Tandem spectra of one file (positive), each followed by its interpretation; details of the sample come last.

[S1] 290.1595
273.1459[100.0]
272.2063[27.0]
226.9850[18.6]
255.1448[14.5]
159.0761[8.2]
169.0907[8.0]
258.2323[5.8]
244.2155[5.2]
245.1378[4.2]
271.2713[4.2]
Composition C13H24NO6+; not identified further. This scan alone may not settle the call. Some main peaks are unassigned, so the spectrum may be mixed. RT 160 s.

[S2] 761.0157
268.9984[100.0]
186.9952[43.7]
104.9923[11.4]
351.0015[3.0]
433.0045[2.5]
Probably not a sample metabolite as such: salt cluster ion, C18H27O18Na10+. Confidence 0.85. RT 190 s.

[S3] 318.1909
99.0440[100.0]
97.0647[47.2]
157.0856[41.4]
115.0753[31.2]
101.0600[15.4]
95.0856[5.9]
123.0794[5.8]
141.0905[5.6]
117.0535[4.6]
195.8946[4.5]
Ion C15H28NO6+, likely [M+NH4]+ of C15H24O6; structure open. Confidence 0.87. RT 141 s.
Peak formulas, by exact mass: 95.0856 = C7H11+; 97.0647 = C6H9O+; 99.0440 = C5H7O2+; 101.0600 = C5H9O2+; 115.0753 = C6H11O2+; 117.0535 = C5H9O3+; 123.0794 = C8H11O+; 141.0905 = C8H13O2+; 157.0856 = C8H13O3+

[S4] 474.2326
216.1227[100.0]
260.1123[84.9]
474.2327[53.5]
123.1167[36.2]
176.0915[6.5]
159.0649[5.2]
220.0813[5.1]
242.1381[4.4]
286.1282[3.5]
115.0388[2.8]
Tentative composition C22H36NO10+. Confidence 0.50. RT 172 s.
Peak formulas, by exact mass: 123.1167 = C9H15+; 159.0649 = C7H11O4+; 176.0915 = C7H14NO4+; 216.1227 = C10H18NO4+; 220.0813 = C8H14NO6+; 242.1381 = C12H20NO4+; 260.1123 = C11H18NO6+; 474.2327 = precursor

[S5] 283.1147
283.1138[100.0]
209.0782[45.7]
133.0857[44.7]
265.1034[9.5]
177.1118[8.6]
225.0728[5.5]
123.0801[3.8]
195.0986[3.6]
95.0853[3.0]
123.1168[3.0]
Ion C12H20NaO6+, likely [M+Na]+ of C12H20O6; structure open. Confidence 0.78. RT 199 s.
Structure candidates for C12H20O6 [M+Na]+, most likely first: 1,2,3-tripropanoylglycerol, CCC(=O)OCC(COC(=O)CC)OC(=O)CC: 0.04; CC1(C)OCC(C2OC3OC(C)(C)OC3C2O)O1: 0.04; CC1(C)OCC(C2OC(O)C3OC(C)(C)OC32)O1: 0.03; something else: 0.89
Peak formulas, by exact mass: 95.0853 = C7H11+; 123.0801 = C8H11O+; 123.1168 = C9H15+; 133.0857 = C6H13O3+; 177.1118 = C8H17O4+; 195.0986 = C9H16NaO3+; 209.0782 = C9H14NaO4+; 225.0728 = C9H14NaO5+; 265.1034 = C12H18NaO5+; 283.1138 = precursor

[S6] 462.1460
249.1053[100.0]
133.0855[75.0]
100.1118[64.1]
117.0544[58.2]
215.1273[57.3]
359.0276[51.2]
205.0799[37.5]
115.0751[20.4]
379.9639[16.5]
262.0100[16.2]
Fragments with one fitting formula: 117.0544 C5H9O3+, 100.1118 C6H14N+. RT 217 s.

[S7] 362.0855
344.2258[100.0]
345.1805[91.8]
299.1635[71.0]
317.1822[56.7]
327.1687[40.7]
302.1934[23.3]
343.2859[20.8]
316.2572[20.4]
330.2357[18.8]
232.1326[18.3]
No confident match or formula. RT 164 s.

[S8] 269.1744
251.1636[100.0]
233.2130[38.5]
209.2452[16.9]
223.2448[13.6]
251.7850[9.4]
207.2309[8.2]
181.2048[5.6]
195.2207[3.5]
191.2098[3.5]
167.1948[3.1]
Tentative composition C15H25O4+. Confidence 0.79. RT 161 s.
Peak formulas, by exact mass: 251.1636 = C15H23O3+

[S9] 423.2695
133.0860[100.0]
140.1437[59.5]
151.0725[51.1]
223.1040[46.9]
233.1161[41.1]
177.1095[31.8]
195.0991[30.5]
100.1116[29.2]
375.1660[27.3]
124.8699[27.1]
Fragments with one fitting formula: 140.1437 C9H18N+, 133.0860 C6H13O3+, 100.1116 C6H14N+. Commonly read as 133.0860 (polyethylene glycol unit), though other structures fit. RT 230 s.

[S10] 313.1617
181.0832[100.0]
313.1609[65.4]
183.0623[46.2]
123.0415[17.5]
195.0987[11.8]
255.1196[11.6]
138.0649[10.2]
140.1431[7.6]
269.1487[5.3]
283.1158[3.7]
Ion C14H26NaO6+, likely [M+Na]+ of C14H26O6; structure open. Confidence 0.88. RT 198 s.
Peak formulas, by exact mass: 123.0415 = C5H8NaO2+; 181.0832 = C8H14NaO3+; 183.0623 = C7H12NaO4+; 195.0987 = C9H16NaO3+; 255.1196 = C11H20NaO5+; 313.1609 = precursor

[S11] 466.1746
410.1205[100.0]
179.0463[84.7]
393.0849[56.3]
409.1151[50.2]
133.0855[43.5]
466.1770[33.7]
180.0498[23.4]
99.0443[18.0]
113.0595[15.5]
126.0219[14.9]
Fragments with one fitting formula: 99.0443 C5H7O2+. RT 171 s.

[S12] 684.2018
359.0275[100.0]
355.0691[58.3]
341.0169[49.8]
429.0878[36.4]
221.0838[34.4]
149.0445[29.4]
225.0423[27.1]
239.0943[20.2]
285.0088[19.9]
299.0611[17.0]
Likely siloxane background ion. Confidence 0.95. RT 133 s.

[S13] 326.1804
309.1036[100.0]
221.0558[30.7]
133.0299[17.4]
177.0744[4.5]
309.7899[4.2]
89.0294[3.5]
Composition C13H28NO8+; not identified further. This scan alone may not settle the call. Some main peaks are unassigned, so the spectrum may be mixed. RT 236 s.

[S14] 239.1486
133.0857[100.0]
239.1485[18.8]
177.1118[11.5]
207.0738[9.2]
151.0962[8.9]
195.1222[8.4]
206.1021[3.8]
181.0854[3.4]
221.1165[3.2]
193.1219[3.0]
[M+H]+ of C10H22O6, probably pentaethylene glycol, OCCOCCOCCOCCOCCO. Confidence 0.88. RT 185 s.
Structure candidates for C10H22O6 [M+H]+, most likely first: pentaethylene glycol, OCCOCCOCCOCCOCCO: 0.88; something else: 0.12
Peak formulas, by exact mass: 133.0857 = C6H13O3+ (*CCOCCOCCO); 151.0962 = C6H15O4+ (*OCCOCCOCCO); 177.1118 = C8H17O4+ (*CCOCCOCCOCCO); 195.1222 = C8H19O5+; 239.1485 = precursor

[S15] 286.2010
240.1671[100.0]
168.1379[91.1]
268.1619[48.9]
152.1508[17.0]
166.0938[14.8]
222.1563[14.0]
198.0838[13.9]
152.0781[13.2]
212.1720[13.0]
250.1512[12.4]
Tentative composition C15H28NO4+. This scan alone may not settle the call. RT 165 s.

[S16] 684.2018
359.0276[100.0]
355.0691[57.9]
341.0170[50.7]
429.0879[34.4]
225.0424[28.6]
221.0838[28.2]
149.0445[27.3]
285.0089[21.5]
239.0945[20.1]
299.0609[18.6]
Likely siloxane background ion. Confidence 0.95. RT 69 s.

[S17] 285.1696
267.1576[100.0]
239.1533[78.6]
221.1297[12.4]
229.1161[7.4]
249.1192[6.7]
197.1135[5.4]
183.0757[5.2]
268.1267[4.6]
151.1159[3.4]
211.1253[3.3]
[M+H]+ of C15H24O5; best candidate, uncertain: Dihydroartemisinin, CC1CCC2C(C)C(O)OC3OC4(C)CCC1C32OO4. Confidence 0.58. RT 169 s.
Structure candidates for C15H24O5 [M+H]+, most likely first: Dihydroartemisinin, CC1CCC2C(C)C(O)OC3OC4(C)CCC1C32OO4: 0.58; something else: 0.42
Peak formulas, by exact mass: 267.1576 = C15H23O4+

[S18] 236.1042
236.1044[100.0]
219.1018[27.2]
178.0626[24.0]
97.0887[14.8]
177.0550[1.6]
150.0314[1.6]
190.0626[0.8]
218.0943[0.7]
Tentative formulas, best first: C9H19NO4P+, score 0.13; C14H15NNaO+, score 0.11. RT 181 s.

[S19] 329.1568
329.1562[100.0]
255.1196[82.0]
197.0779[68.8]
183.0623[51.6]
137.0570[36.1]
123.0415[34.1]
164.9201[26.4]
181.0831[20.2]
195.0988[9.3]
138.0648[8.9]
Tentative composition C14H26NaO7+. This scan alone may not settle the call. Confidence 0.69. RT 193 s.
Peak formulas, by exact mass: 123.0415 = C5H8NaO2+; 137.0570 = C6H10NaO2+; 181.0831 = C8H14NaO3+; 183.0623 = C7H12NaO4+; 195.0988 = C9H16NaO3+; 197.0779 = C8H14NaO4+; 255.1196 = C11H20NaO5+; 329.1562 = precursor

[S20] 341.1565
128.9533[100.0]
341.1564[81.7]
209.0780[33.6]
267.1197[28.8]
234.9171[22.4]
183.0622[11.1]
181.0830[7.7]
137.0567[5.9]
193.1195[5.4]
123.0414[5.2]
Tentative composition C15H26NaO7+. The call may need more than this one scan. RT 197 s.

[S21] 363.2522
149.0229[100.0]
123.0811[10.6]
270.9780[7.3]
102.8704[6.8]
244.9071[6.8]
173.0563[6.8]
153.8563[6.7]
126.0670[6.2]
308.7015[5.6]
Tentatively Diheptyl phthalate, CCCCCCCOC(=O)c1ccccc1C(=O)OCCCCCCC or a related isomer (C22H34O4, [M+H]+). Likely class: Benzene and substituted derivatives. Confidence 0.69. RT 119 s.
Structure candidates for C22H34O4 [M+H]+, most likely first: Diheptyl phthalate, CCCCCCCOC(=O)c1ccccc1C(=O)OCCCCCCC: 0.35; Diisoheptyl phthalate, CC(C)CCCCOC(=O)c1ccccc1C(=O)OCCCCC(C)C: 0.05; something else: 0.60
Peak formulas, by exact mass: 123.0811 = C8H11O+; 149.0229 = C8H5O3+

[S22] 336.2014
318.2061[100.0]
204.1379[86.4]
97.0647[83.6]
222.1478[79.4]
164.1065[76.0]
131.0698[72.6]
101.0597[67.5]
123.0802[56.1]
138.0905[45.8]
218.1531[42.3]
Tentative composition C15H30NO7+. This ion alone may not settle the call. Confidence 0.69. RT 185 s.
Peak formulas, by exact mass: 97.0647 = C6H9O+; 101.0597 = C5H9O2+; 123.0802 = C8H11O+; 131.0698 = C6H11O3+; 138.0905 = C8H12NO+; 164.1065 = C10H14NO+; 204.1379 = C13H18NO+; 218.1531 = C14H20NO+; 222.1478 = C13H20NO2+

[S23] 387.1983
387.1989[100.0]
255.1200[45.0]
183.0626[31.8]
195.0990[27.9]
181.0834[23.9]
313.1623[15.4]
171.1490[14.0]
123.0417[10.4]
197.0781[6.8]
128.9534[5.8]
Ion C17H32NaO8+, likely [M+Na]+ of C17H32O8; structure open. Confidence 0.84. RT 197 s.
Peak formulas, by exact mass: 123.0417 = C5H8NaO2+; 181.0834 = C8H14NaO3+; 183.0626 = C7H12NaO4+; 195.0990 = C9H16NaO3+; 197.0781 = C8H14NaO4+; 255.1200 = C11H20NaO5+; 387.1989 = precursor

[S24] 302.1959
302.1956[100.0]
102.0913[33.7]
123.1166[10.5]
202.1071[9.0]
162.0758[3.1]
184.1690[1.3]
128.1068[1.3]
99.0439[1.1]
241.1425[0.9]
Tentatively CC1(C)CC(OC(=O)CCC(=O)O)CC(C)(C)N1CCO or a related isomer (C15H27NO5, [M+H]+). Confidence 0.51. RT 167 s.
Structure candidates for C15H27NO5 [M+H]+, most likely first: CC1(C)CC(O)CC(C)(C)N1CCOC(=O)CCC(=O)O: 0.30; CC1(C)CC(OC(=O)CCC(=O)O)CC(C)(C)N1CCO: 0.30; something else: 0.40
Peak formulas, by exact mass: 102.0913 = C5H12NO+; 123.1166 = C9H15+; 162.0758 = C6H12NO4+; 202.1071 = C9H16NO4+; 302.1956 = precursor

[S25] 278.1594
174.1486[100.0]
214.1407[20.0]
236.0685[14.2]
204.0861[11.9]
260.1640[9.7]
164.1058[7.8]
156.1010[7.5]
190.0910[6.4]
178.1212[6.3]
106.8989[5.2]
Tentative formulas, best first: C12H24NO6+, score 0.51. Assuming C12H24NO6+: assigned ions: 204.0861 C8H14NO5+, 178.1212 C11H16NO+, 174.1486 C9H20NO2+, 164.1058 C10H14NO+, 156.1010 C8H14NO2+. RT 187 s.

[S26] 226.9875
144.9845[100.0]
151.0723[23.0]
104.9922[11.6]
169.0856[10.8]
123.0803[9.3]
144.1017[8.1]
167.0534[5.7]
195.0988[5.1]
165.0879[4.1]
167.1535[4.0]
Probably not a sample metabolite as such: salt cluster ion, C4H7O5Na4+. Confidence 0.97. RT 195 s.

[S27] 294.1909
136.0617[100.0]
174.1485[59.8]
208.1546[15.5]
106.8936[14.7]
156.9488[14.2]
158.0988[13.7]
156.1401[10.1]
No confident match or formula. RT 204 s.

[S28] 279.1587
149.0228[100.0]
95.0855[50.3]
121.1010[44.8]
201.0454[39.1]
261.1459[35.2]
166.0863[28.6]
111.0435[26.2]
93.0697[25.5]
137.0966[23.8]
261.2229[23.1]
Ion C16H23O4+, likely [M+H]+ of C16H22O4; structure open. Confidence 0.84. RT 152 s.
Peak formulas, by exact mass: 93.0697 = C7H9+; 95.0855 = C7H11+; 111.0435 = C6H7O2+; 121.1010 = C9H13+; 137.0966 = C9H13O+; 149.0228 = C8H5O3+

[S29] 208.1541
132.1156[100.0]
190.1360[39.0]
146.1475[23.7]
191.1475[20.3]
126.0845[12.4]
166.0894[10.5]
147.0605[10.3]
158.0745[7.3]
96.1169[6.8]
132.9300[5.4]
Composition C9H22NO4+; not identified further. This scan alone may not settle the call. Some main peaks are unassigned, so the spectrum may be mixed. RT 206 s.

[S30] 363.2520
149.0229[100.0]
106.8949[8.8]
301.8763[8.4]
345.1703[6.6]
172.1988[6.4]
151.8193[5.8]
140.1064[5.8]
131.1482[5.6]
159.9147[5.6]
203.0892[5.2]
Tentatively Diheptyl phthalate, CCCCCCCOC(=O)c1ccccc1C(=O)OCCCCCCC or a related isomer (C22H34O4, [M+H]+). Likely class: Benzene and substituted derivatives. Confidence 0.69. RT 31 s.
Structure candidates for C22H34O4 [M+H]+, most likely first: Diheptyl phthalate, CCCCCCCOC(=O)c1ccccc1C(=O)OCCCCCCC: 0.35; Diisoheptyl phthalate, CC(C)CCCCOC(=O)c1ccccc1C(=O)OCCCCC(C)C: 0.05; something else: 0.60
Peak formulas, by exact mass: 149.0229 = C8H5O3+

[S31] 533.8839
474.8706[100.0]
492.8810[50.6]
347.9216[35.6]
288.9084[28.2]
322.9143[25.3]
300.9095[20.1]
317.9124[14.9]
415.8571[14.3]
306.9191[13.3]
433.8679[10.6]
Likely inorganic or metal-containing ion. Confidence 0.80. RT 10 s.

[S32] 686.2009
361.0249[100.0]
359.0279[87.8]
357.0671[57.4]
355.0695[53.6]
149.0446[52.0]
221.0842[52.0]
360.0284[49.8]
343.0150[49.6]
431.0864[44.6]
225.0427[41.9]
Likely siloxane background ion. Confidence 0.95. RT 87 s.

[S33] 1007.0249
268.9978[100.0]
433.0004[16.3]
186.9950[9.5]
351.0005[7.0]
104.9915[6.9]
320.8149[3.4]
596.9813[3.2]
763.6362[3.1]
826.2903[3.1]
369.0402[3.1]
Probably not a sample metabolite as such: salt cluster ion, C24H36O24Na13+. Confidence 0.54. RT 192 s.

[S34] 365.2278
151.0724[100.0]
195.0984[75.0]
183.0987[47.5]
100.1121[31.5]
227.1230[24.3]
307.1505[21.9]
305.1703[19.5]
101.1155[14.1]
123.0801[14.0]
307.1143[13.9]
Fragments with one fitting formula: 100.1121 C6H14N+. RT 231 s.

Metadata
Organism: Homo sapiens
MS platform: LTQ Orbitrap Velos
Study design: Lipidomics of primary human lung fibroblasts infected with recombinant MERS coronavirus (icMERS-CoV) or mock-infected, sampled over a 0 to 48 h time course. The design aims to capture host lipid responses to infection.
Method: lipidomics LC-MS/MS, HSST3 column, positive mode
Time: 48 h
Material: primary lung fibroblasts
Treatment: mock infection (control)
Study: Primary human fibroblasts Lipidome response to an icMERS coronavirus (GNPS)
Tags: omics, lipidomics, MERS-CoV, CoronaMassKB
